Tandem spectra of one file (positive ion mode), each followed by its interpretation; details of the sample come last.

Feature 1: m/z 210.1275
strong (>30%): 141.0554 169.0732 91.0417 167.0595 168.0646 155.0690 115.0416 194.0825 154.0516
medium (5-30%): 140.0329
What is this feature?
Best ion formula, uncertain: C15H16N+. This scan alone may not settle the call. Some main peaks are unassigned, so the spectrum may be mixed. RT 1.2 min.

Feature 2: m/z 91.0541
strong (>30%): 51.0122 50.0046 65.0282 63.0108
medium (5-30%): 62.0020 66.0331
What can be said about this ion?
Best ion formula, uncertain: C7H7+. This scan alone may not settle the call. Some main peaks are unassigned, so the spectrum may be mixed. RT 1.2 min.

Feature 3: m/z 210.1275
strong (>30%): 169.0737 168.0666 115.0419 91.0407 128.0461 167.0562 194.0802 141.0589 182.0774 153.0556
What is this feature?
Best ion formula, uncertain: C15H16N+. This scan alone may not settle the call. Some main peaks are unassigned, so the spectrum may be mixed. RT 1.2 min.

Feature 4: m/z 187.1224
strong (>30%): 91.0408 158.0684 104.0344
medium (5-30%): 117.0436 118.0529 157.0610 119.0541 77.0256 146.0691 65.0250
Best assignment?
Best ion formula, uncertain: C12H15N2+. (p = 0.51). RT 1.2 min.
Fragment ions: m/z 117.0436 C7H5N2+

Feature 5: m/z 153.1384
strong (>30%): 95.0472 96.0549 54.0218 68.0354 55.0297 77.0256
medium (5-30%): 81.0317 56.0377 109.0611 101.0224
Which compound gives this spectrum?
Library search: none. No formula scored well. By mass alone: 55.0297 C2H3N2+. RT 1.2 min.

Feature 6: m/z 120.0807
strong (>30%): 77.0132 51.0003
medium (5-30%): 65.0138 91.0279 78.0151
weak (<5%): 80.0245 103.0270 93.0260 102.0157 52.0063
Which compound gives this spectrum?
Composition C8H10N+; not identified further. This scan alone may not settle the call. Some main peaks are unassigned, so the spectrum may be mixed. RT 1.3 min.

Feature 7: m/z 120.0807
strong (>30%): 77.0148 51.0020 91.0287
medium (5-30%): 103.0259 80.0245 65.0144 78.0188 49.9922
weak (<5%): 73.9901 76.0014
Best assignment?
Composition C8H10N+; not identified further. This scan alone may not settle the call. Some main peaks are unassigned, so the spectrum may be mixed. RT 1.3 min.

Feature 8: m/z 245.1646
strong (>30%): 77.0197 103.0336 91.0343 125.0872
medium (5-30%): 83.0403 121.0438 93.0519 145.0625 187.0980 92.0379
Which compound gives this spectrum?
Best ion formula, uncertain: C15H21N2O+. This scan alone may not settle the call. Some main peaks are unassigned, so the spectrum may be mixed. RT 1.3 min.

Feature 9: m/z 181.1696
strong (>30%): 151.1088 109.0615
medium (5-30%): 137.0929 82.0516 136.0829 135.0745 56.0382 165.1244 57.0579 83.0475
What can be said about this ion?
Best ion formula, uncertain: C11H21N2+. This scan alone may not settle the call. Some main peaks are unassigned, so the spectrum may be mixed. RT 1.3 min.

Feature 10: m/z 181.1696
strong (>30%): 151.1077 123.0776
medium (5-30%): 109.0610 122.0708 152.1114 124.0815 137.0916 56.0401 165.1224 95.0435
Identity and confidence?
Best ion formula, uncertain: C11H21N2+. This scan alone may not settle the call. Some main peaks are unassigned, so the spectrum may be mixed. RT 1.3 min.

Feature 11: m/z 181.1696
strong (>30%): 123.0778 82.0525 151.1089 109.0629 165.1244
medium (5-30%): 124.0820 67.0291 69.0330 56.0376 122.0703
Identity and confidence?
Best ion formula, uncertain: C11H21N2+. This scan alone may not settle the call. Some main peaks are unassigned, so the spectrum may be mixed. RT 1.4 min.

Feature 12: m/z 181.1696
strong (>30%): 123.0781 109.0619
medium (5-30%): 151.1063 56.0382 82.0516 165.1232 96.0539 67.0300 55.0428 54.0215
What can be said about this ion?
Best ion formula, uncertain: C11H21N2+. This scan alone may not settle the call. Some main peaks are unassigned, so the spectrum may be mixed. RT 1.4 min.

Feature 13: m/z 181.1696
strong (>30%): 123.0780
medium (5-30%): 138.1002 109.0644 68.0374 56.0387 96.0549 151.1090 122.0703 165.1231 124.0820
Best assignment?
Best ion formula, uncertain: C11H21N2+. This scan alone may not settle the call. Some main peaks are unassigned, so the spectrum may be mixed. RT 1.4 min.

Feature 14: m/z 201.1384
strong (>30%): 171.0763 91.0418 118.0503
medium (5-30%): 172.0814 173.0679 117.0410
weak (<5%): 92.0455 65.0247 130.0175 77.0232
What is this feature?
Best ion formula, uncertain: C13H17N2+. This scan alone may not settle the call. Some main peaks are unassigned, so the spectrum may be mixed. RT 1.4 min.

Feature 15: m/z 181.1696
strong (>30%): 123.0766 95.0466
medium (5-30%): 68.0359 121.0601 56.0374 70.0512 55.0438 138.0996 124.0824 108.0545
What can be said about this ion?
Best ion formula, uncertain: C11H21N2+. This scan alone may not settle the call. Some main peaks are unassigned, so the spectrum may be mixed. RT 1.4 min.

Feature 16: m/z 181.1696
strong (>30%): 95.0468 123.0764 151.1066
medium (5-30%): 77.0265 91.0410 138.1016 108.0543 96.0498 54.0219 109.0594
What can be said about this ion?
Best ion formula, uncertain: C11H21N2+. This scan alone may not settle the call. Some main peaks are unassigned, so the spectrum may be mixed. RT 1.4 min.

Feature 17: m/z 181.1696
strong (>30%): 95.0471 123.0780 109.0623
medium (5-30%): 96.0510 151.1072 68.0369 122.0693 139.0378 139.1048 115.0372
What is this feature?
Best ion formula, uncertain: C11H21N2+. This scan alone may not settle the call. Some main peaks are unassigned, so the spectrum may be mixed. RT 1.4 min.

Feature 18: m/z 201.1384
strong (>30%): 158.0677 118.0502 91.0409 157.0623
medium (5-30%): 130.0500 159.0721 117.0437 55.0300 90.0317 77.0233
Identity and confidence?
Best ion formula, uncertain: C13H17N2+. This scan alone may not settle the call. Some main peaks are unassigned, so the spectrum may be mixed. RT 1.4 min.

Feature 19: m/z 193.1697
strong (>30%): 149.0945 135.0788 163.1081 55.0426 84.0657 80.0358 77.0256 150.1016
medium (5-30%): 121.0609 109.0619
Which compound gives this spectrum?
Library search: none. No formula scored well. RT 1.4 min.

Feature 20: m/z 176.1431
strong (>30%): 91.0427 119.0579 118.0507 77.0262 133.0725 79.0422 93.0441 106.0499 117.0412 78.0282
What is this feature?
Best ion formula, uncertain: C12H18N+. This ion alone may not settle the call. Some main peaks are unassigned, so the spectrum may be mixed. RT 1.5 min.

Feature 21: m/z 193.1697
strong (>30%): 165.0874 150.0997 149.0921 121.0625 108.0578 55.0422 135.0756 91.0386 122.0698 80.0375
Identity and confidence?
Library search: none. No formula scored well. RT 1.5 min.

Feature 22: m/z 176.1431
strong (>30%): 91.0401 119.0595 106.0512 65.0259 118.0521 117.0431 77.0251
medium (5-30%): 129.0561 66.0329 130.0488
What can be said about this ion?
Best ion formula, uncertain: C12H18N+. This ion alone may not settle the call. Some main peaks are unassigned, so the spectrum may be mixed. RT 1.5 min.

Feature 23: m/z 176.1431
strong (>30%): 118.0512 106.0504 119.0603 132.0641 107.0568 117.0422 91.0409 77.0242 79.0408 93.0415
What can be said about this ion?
Best ion formula, uncertain: C12H18N+. This ion alone may not settle the call. Some main peaks are unassigned, so the spectrum may be mixed. RT 1.5 min.

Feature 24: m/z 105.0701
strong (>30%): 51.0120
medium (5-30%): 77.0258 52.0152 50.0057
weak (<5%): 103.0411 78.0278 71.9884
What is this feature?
Best ion formula, uncertain: C8H9+. Some main peaks are unassigned, so the spectrum may be mixed. RT 1.6 min.

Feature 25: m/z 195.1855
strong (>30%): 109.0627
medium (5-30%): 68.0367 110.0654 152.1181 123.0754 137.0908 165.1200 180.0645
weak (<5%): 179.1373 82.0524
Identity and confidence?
Best ion formula, uncertain: C12H23N2+. This scan alone may not settle the call. Some main peaks are unassigned, so the spectrum may be mixed. RT 1.6 min.

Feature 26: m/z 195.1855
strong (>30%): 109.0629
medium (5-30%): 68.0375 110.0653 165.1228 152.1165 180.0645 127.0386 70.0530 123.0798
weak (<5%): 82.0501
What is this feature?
Best ion formula, uncertain: C12H23N2+. This scan alone may not settle the call. Some main peaks are unassigned, so the spectrum may be mixed. RT 1.6 min.

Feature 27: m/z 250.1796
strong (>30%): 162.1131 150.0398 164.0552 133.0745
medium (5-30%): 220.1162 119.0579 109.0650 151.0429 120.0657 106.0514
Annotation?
Composition C15H24NO2+; not identified further. This scan alone may not settle the call. Some main peaks are unassigned, so the spectrum may be mixed. RT 1.7 min.

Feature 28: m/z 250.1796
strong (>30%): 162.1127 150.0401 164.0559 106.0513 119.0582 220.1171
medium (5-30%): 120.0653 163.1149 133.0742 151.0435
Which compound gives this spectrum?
Composition C15H24NO2+; not identified further. This scan alone may not settle the call. Some main peaks are unassigned, so the spectrum may be mixed. RT 1.7 min.

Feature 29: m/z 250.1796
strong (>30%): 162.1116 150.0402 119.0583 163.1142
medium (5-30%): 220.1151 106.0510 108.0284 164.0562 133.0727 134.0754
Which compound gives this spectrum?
Composition C15H24NO2+; not identified further. This scan alone may not settle the call. Some main peaks are unassigned, so the spectrum may be mixed. RT 1.7 min.

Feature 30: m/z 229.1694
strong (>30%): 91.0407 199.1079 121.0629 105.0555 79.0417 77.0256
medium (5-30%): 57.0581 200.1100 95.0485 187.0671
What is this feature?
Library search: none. No formula scored well. RT 1.7 min.

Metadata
Source given for the study: Marine sponges, algae and tunicates
Study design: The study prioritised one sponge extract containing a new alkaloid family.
Sample: method: UPLC-QTOF MS/MS, Agilent 6545; material: marine sponge n-BuOH extract; extract: n-BuOH partition of EtOH extract
Title: Marine Specimens Lab
